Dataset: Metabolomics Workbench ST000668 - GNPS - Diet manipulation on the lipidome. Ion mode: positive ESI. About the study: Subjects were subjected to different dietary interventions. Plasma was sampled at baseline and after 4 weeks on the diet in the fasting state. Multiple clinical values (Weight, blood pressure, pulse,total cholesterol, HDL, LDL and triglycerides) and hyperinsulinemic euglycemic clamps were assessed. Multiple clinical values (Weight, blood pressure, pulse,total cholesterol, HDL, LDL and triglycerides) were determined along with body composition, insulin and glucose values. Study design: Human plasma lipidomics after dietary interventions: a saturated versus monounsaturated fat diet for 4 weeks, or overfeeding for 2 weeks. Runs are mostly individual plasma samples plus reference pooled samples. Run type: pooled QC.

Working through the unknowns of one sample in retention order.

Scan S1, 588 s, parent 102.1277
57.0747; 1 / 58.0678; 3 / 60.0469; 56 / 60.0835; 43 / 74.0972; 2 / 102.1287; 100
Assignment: Best ion formula, uncertain: C6H16N+.

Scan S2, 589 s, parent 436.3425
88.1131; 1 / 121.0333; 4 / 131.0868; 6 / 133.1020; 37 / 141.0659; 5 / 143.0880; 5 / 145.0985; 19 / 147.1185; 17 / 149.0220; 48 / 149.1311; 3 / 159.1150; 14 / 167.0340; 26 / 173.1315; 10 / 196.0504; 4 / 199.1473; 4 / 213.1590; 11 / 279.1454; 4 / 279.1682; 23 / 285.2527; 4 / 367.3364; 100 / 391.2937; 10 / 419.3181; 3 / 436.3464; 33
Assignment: Best ion formula, uncertain: C26H46NO4+. A better scan would help confirm this. Some main peaks are unassigned, so the spectrum may be mixed.

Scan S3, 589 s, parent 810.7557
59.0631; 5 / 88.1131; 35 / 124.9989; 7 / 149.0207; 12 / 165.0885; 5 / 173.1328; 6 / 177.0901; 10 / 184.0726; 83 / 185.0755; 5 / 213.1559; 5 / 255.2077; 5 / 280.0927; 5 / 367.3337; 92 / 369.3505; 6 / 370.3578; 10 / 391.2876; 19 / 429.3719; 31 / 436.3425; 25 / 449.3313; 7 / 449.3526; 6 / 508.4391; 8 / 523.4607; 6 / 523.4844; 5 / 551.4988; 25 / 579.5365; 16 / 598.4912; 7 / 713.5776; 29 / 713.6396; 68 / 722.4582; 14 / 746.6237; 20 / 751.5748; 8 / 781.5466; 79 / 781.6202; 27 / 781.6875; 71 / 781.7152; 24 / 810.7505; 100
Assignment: By mass alone: 173.1328 C13H17+, 88.1131 C5H14N+.
